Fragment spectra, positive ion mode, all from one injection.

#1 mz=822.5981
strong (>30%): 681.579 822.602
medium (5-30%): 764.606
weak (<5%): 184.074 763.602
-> Neutral losses: C2H8NO4P to 681.579. Composition C47H85NO8P+; not identified further. Retention 7.5 min.

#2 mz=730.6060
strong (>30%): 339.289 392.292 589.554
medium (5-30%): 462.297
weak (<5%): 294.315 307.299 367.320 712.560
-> Ranked ion formulas (unconfirmed): C42H85NO6P+, score 0.33. Retention 7.8 min.

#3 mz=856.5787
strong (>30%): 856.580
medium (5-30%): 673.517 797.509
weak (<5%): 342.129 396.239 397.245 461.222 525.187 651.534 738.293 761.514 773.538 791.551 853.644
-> C48H84NNaO8P+; most likely C48H84NO8P as [M+Na]+. No structure assigned. (p = 0.87). Retention 7.9 min.

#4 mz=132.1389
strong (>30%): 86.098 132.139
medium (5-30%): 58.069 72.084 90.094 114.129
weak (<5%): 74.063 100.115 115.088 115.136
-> Neutral losses: C2H6O to 86.098. Best ion formula, uncertain: C7H18NO+. This scan alone may not settle the call. Retention 7.9 min.

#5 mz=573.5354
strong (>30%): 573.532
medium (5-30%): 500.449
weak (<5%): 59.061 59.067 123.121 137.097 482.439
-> Ranked ion formulas (unconfirmed): C37H69N2O2+, score 0.71. The first would be C37H68N2O2 as [M+H]+. Assuming C37H69N2O2+: assigned ions: 500.449 C33H58NO2+, 137.097 C9H13O+, 59.061 C2H7N2+. Retention 8.1 min.

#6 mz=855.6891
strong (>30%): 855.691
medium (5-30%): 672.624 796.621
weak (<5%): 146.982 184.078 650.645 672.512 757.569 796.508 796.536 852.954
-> Fragments: 796.621 C44H88NNaO7P+, 650.645 C42H84NO3+. Likely the lipid SM 42:0;O3 (C47H97N2O7P, [M+Na]+). (p = 0.85). Retention 8.2 min.

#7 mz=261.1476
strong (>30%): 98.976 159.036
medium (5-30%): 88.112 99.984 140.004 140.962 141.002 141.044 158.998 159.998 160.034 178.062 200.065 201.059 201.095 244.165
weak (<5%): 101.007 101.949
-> By mass alone: 88.112 C5H14N+. Retention 8.3 min.

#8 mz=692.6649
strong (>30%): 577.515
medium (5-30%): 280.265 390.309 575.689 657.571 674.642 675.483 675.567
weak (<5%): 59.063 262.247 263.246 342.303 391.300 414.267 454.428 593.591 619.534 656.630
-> Likely inorganic or metal-containing ion. (p = 0.80). Retention 8.3 min.

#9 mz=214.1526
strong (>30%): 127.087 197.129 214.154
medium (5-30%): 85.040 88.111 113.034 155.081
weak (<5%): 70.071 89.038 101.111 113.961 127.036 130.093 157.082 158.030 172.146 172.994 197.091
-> No annotation. Retention 8.4 min.

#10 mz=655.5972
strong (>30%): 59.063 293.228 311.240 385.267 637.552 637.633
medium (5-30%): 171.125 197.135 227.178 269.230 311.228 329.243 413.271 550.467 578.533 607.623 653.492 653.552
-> Best ion formula, uncertain: C42H80NaO3+. This ion alone may not settle the call. Retention 8.4 min.

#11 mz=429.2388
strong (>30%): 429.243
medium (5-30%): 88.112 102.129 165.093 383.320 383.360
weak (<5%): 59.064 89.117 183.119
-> By mass alone: 102.129 C6H16N+, 88.112 C5H14N+. Retention 8.4 min.

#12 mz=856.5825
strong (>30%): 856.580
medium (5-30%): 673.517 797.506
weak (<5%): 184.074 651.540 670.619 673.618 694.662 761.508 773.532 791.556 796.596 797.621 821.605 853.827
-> C48H84NNaO8P+; most likely C48H84NO8P as [M+Na]+. No structure assigned. (p = 0.84). Retention 8.5 min.

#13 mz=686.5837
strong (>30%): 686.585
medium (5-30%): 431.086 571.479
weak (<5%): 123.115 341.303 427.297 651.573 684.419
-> Composition C42H81KNO3+; not identified further. This ion alone may not settle the call. Retention 8.5 min.

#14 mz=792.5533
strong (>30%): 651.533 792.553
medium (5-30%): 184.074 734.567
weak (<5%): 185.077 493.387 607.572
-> Neutral losses: C2H8NO4P to 651.533. Composition C45H79NO8P+; not identified further. Retention 8.5 min.

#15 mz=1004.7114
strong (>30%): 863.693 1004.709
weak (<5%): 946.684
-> Neutral losses: C2H8NO4P to 863.693. Best ion formula, uncertain: C61H99NO8P+. (p = 0.53). Retention 8.5 min.

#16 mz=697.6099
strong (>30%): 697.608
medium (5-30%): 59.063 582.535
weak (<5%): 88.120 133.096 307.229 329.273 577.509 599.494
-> Composition C41H81N2O6+; not identified further. This ion alone may not settle the call. Retention 8.7 min.

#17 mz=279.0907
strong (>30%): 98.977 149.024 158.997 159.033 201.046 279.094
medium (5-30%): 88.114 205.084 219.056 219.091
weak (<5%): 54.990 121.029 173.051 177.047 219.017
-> Likely metal adduct ion. (p = 0.56). Retention 8.7 min.

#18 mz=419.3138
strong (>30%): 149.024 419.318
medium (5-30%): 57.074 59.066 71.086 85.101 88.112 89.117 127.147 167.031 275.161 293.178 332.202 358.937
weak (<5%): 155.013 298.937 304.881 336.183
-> By mass alone: 88.112 C5H14N+, 85.101 C6H13+, 71.086 C5H11+. Retention 8.9 min.

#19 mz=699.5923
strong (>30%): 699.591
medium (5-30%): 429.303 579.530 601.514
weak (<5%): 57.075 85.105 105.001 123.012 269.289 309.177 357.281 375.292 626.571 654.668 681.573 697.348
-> Likely inorganic or metal-containing ion. (p = 0.80). Retention 9.0 min.

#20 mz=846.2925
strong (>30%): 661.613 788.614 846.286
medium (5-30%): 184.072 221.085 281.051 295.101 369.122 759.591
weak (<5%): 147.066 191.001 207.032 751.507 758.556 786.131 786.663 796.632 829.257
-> Likely siloxane background ion. This scan alone may not settle the call. (p = 0.93). Retention 9.4 min.

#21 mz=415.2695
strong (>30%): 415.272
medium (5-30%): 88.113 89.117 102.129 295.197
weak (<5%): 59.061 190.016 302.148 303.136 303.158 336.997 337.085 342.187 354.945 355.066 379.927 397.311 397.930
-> By mass alone: 88.113 C5H14N+, 59.061 C2H7N2+. Retention 9.7 min.

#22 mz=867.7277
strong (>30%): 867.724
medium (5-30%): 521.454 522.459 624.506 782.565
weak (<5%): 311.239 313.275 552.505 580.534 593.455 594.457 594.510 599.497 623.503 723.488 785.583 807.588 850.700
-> Neutral losses: NH3 to 850.700. Best ion formula, uncertain: C55H96NO6+. The selected precursor is its M+1 isotope peak. Retention 9.8 min.

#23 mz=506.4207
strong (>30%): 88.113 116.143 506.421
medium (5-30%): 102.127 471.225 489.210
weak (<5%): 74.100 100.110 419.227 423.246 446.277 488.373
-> Ranked ion formulas (unconfirmed): C31H56NO4+, score 0.65. Assuming C31H56NO4+: fragments: 116.143 C7H18N+, 102.127 C6H16N+, 88.113 C5H14N+. Retention 9.9 min.

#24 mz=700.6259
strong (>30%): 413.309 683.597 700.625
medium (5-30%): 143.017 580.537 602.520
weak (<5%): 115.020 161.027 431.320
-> Neutral losses: NH3 to 683.597. Tentatively octadecyl 3-(3-octadecoxy-3-oxopropyl)sulfanylpropanoate, CCCCCCCCCCCCCCCCCCOC(=O)CCSCCC(=O)OCCCCCCCCCCCCCCCCCC or a related isomer (C42H82O4S, [M+NH4]+). (p = 0.52). Retention 10.0 min.
Ranked candidates for C42H82O4S [M+NH4]+: octadecyl 3-(3-octadecoxy-3-oxopropyl)sulfanylpropanoate, CCCCCCCCCCCCCCCCCCOC(=O)CCSCCC(=O)OCCCCCCCCCCCCCCCCCC 52%; CC(C)CCCCCCCCCCCCCCCOC(=O)CCSCCC(=O)OCCCCCCCCCCCCCCCC(C)C 11%; something else 37%

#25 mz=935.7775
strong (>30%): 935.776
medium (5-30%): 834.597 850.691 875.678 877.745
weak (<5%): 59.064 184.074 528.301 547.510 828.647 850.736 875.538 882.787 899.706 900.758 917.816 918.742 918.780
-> Best ion formula, uncertain: C59H103N2O6+. This ion alone may not settle the call. Retention 10.1 min.

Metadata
Organism or sample type: Mus musculus
Enos background: +/+
Material: retina
Health: diabetic
Genotype: db/db
Title: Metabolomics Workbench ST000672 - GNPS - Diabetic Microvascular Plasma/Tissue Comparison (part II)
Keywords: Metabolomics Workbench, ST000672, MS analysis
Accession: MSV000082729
